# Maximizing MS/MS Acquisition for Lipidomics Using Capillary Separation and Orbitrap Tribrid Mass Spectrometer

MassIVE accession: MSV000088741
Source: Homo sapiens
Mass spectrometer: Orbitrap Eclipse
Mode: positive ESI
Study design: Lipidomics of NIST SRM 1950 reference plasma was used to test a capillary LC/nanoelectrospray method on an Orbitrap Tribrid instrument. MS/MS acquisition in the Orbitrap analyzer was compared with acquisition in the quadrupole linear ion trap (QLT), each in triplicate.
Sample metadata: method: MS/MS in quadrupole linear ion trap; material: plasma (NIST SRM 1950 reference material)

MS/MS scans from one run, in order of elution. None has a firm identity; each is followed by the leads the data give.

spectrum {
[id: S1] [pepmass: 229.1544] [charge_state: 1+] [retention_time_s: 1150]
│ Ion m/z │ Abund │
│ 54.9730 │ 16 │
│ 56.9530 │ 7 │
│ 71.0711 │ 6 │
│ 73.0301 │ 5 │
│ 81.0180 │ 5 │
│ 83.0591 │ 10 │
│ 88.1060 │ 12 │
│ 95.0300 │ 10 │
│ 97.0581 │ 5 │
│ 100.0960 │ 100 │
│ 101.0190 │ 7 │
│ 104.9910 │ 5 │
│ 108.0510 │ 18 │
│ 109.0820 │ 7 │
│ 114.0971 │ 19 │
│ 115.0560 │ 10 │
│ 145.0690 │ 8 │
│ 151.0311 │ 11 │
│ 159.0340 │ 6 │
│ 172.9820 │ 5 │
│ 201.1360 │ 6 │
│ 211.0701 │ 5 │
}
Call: Best ion formula, uncertain: C11H21N2O3+. A better scan would help confirm this.

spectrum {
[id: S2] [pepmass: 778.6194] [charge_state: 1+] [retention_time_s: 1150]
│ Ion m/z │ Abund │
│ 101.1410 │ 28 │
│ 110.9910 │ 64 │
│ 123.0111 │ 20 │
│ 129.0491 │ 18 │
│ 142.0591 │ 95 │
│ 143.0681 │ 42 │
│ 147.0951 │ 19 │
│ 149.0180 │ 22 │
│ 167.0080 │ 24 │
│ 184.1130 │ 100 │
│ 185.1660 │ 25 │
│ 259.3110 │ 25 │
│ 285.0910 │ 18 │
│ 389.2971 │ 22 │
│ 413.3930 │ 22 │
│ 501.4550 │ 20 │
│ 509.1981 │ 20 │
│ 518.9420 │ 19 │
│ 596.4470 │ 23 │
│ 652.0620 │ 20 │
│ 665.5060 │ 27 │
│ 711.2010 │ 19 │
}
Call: Best ion formula, uncertain: C46H84NO8+. Another ion of the same compound would help confirm this. Some main peaks are unassigned, so the spectrum may be mixed.

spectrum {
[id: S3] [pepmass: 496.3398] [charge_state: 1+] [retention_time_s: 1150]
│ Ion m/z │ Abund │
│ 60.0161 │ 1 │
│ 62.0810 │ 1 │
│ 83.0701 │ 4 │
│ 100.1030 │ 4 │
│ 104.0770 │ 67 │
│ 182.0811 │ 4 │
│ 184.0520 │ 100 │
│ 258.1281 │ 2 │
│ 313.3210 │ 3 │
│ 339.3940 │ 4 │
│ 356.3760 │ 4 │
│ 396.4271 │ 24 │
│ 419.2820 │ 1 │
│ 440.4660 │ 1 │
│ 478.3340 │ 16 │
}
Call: Composition C24H51NO7P+; not identified further.

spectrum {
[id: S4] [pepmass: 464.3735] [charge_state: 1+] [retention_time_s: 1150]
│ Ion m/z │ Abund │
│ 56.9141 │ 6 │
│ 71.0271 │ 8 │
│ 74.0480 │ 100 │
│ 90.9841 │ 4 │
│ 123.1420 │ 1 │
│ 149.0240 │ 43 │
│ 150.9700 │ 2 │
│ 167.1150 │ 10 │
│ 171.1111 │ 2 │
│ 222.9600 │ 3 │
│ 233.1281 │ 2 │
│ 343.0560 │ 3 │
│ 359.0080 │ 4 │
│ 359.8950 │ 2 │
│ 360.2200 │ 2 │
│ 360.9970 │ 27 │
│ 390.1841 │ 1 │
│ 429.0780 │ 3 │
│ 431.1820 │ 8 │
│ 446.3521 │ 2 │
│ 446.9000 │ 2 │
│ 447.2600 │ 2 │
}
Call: Best ion formula, uncertain: C28H50NO4+. Some main peaks are unassigned, so the spectrum may be mixed.

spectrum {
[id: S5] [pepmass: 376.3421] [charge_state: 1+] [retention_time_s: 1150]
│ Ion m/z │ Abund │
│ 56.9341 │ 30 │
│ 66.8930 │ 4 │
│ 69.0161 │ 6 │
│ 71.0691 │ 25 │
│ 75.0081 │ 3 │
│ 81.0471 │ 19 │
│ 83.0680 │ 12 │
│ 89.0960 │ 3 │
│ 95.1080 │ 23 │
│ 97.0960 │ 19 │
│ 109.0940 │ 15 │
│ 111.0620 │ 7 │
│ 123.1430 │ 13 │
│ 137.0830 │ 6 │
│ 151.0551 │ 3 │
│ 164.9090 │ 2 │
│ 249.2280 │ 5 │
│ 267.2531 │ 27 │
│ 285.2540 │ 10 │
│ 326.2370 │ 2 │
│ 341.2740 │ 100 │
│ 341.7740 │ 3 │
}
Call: Composition C21H46NO4+; not identified further. A better scan would help confirm this. Some main peaks are unassigned, so the spectrum may be mixed.

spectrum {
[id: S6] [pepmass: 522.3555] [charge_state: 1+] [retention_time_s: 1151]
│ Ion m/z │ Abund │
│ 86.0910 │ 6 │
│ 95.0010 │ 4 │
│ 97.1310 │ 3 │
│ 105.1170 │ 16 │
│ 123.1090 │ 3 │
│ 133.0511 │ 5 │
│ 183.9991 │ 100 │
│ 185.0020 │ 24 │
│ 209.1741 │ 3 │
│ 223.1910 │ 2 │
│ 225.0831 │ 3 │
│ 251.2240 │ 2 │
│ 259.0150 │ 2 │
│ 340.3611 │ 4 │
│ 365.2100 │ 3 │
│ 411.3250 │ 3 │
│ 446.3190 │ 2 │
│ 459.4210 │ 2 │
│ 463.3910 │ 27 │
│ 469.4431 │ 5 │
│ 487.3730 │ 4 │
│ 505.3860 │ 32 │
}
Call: Best ion formula, uncertain: C26H53NO7P+. (p = 0.66).
Peak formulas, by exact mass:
m/z 183.9991 C3H7NO6P+

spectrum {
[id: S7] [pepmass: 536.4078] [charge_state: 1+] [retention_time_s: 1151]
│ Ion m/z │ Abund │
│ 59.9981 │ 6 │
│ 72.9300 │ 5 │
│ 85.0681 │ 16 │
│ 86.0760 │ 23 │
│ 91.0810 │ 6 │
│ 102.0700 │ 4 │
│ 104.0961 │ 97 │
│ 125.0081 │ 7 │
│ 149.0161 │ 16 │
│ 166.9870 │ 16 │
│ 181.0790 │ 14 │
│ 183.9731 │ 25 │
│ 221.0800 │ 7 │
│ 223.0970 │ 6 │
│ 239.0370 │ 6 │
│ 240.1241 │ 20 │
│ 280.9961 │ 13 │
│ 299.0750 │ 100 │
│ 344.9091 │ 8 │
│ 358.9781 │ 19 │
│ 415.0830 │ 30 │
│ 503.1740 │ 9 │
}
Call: Composition C28H59NO6P+; not identified further. A better scan would help confirm this.

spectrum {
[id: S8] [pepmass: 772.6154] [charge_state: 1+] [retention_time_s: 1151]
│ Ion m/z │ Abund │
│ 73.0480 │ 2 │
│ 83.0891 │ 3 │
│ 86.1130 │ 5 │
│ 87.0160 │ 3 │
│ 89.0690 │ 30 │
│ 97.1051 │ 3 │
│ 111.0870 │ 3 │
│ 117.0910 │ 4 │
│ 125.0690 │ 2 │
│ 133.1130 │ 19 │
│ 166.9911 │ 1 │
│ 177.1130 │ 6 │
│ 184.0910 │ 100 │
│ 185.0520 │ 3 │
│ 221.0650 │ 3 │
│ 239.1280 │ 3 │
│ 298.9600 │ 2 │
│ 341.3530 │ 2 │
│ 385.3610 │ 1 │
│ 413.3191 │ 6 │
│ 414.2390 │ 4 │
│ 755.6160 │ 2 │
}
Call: Best ion formula, uncertain: C40H86NO12+. A better scan would help confirm this. Some main peaks are unassigned, so the spectrum may be mixed.
